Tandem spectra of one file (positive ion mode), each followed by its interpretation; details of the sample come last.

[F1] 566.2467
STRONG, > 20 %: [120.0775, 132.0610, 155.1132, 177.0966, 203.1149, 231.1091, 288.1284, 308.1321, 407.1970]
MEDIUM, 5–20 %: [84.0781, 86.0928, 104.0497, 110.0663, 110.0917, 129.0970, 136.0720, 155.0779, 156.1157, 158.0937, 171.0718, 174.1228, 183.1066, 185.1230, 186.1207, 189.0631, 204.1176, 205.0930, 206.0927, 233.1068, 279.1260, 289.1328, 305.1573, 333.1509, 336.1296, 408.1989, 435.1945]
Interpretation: Low-mass fragments fit 174.1228 C7H16N3O2+, 104.0497 C7H6N+. Eluted at 213 s.

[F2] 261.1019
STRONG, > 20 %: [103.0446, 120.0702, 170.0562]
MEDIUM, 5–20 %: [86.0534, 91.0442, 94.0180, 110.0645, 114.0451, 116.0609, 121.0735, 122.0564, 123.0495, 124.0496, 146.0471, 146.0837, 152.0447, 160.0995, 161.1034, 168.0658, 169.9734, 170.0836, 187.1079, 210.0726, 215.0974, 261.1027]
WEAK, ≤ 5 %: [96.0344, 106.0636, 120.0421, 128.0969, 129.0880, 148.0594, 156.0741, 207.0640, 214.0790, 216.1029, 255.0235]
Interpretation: Low-mass fragments fit 168.0658 C8H10NO3+, 124.0496 C5H6N3O+. Eluted at 152 s.

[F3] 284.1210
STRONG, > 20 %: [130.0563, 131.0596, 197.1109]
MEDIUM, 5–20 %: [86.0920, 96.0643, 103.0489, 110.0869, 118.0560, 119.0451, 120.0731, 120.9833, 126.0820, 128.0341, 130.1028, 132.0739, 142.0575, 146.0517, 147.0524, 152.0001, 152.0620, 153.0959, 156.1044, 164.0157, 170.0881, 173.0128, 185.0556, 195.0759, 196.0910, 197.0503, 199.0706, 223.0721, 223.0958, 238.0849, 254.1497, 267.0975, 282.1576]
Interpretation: Tentative formulas, best first: C16H18N3S+, score 0.42. Low-mass fragments fit 128.0341 C5H6NO3+. Eluted at 204 s.

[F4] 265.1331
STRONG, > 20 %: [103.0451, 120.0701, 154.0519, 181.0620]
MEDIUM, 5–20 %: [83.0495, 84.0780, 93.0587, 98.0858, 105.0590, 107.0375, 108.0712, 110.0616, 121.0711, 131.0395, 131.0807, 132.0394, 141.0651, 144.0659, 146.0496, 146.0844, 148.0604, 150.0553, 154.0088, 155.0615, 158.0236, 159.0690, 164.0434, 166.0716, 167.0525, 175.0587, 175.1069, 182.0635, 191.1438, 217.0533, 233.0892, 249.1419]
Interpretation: Best ion formula, uncertain: C17H17N2O+. Much of the strong signal is not assigned to this ion. Eluted at 189 s.

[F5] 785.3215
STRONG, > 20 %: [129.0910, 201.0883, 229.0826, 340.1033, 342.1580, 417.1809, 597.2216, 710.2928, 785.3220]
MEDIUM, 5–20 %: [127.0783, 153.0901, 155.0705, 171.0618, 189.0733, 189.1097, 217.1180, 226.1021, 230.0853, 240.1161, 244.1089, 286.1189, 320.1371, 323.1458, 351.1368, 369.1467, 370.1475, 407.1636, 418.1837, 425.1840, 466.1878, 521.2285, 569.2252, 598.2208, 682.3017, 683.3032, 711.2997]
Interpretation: Low-mass fragments fit 155.0705 C8H11O3+. Eluted at 181 s.

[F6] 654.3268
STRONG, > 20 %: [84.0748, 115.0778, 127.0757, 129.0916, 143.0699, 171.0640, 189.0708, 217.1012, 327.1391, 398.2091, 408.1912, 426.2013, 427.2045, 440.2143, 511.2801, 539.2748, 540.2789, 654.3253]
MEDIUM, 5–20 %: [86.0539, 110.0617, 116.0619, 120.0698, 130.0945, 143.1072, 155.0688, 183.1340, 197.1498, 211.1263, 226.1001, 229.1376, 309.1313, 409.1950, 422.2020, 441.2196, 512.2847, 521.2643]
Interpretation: Low-mass fragments fit 143.1072 C8H15O2+, 129.0916 C7H13O2+, 127.0757 C7H11O2+. Eluted at 182 s.

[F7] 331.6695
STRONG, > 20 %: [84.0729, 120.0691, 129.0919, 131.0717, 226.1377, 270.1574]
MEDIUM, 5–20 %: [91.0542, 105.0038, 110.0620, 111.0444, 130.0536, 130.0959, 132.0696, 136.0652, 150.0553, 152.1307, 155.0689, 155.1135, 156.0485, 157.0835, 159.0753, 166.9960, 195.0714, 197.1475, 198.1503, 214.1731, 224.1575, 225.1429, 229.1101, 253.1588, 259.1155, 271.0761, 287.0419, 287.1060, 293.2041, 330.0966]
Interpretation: Low-mass fragments fit 111.0444 C6H7O2+, 91.0542 C7H7+. Eluted at 190 s.

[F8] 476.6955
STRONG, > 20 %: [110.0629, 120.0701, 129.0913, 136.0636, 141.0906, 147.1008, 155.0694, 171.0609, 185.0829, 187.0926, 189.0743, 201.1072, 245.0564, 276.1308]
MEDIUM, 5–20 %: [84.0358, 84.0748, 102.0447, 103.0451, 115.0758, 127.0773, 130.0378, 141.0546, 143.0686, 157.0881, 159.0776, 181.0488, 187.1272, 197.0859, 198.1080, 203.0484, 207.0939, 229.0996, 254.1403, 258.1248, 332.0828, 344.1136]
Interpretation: Low-mass fragments fit 141.0546 C7H9O3+, 129.0913 C7H13O2+, 115.0758 C6H11O2+. Eluted at 163 s.

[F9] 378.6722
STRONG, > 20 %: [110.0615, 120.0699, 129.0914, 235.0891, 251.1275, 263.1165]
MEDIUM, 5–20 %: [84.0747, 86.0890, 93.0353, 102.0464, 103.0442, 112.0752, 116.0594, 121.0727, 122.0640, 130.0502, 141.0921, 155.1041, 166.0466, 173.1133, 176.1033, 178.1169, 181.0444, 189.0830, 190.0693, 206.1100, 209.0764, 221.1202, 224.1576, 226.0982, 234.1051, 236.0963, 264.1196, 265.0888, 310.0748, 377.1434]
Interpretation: Low-mass fragments fit 130.0502 C5H8NO3+, 129.0914 C7H13O2+. Eluted at 175 s.

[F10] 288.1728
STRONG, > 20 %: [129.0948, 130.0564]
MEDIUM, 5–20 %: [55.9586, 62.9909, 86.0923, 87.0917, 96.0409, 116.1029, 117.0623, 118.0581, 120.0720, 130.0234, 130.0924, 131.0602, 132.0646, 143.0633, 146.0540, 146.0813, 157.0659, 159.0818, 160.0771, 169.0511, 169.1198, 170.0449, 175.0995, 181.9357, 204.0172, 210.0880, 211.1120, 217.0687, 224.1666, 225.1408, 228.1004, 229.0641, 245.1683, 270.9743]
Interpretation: Low-mass fragments fit 87.0917 C4H11N2+. Eluted at 211 s.

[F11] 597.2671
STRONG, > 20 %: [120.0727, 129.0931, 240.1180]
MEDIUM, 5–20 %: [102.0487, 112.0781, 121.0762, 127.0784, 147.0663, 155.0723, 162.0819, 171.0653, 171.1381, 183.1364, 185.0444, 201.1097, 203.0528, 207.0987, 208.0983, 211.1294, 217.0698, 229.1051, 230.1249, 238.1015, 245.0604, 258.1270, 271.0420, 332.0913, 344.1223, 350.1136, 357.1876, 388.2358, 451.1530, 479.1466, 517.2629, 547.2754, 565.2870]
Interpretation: Low-mass fragments fit 171.1381 C10H19O2+. Eluted at 203 s.

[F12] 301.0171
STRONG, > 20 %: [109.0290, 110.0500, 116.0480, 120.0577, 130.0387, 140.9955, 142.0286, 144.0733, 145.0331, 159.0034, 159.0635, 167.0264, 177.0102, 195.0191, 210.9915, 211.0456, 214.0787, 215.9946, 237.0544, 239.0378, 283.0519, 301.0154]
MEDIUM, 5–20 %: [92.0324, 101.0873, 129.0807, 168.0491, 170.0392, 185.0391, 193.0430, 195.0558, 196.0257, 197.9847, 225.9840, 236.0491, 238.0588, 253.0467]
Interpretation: Neutral losses: C2H5NO2 to 225.9840. Eluted at 159 s.

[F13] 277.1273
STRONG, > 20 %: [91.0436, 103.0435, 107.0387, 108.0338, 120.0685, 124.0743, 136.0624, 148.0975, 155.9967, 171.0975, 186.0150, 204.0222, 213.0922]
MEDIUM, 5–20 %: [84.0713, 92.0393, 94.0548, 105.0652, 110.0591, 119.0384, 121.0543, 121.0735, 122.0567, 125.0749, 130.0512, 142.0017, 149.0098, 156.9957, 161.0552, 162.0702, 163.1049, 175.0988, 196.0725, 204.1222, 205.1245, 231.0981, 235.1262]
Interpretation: Low-mass fragments fit 148.0975 C6H14NO3+, 105.0652 C3H9N2O2+. Eluted at 166 s.

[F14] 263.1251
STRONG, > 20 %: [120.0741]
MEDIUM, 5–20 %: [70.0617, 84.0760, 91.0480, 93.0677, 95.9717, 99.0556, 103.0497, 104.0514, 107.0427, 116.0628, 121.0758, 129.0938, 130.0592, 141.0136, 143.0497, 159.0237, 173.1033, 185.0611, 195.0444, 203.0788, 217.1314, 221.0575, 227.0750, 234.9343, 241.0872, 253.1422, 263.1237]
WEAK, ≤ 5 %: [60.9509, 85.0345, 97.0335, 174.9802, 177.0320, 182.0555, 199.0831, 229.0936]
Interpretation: Low-mass fragments fit 103.0497 C3H7N2O2+, 99.0556 C4H7N2O+. Eluted at 156 s.

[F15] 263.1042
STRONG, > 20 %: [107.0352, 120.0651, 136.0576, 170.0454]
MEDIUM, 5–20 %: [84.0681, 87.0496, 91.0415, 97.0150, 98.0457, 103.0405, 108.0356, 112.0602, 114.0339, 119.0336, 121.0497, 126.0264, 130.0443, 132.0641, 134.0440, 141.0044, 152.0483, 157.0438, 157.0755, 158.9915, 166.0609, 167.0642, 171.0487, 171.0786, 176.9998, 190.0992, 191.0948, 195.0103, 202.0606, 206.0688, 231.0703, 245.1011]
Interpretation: Low-mass fragments fit 157.0755 C10H9N2+, 120.0651 C4H10NO3+. Eluted at 161 s.

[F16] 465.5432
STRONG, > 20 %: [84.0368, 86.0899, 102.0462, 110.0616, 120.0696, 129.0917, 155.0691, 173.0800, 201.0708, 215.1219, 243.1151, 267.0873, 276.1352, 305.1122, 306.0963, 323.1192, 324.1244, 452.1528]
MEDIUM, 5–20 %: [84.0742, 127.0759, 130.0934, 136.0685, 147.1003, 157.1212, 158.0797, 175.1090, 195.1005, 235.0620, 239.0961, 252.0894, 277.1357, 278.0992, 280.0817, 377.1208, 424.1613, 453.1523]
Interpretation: Low-mass fragments fit 129.0917 C7H13O2+, 127.0759 C7H11O2+. Eluted at 187 s.

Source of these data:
Listed for the study as a whole: Staphylococcus aureus, Staphylococcus haemolyticus, Acinetobacter pittii, Pantoea conspicua
Instrument: maXis
Extract: 50% methanol
Method: C18 reversed phase, positive mode, maXis Impact
Material: bacterial isolate extract
Dataset: Metabolome vs Metagenome Project
Accession: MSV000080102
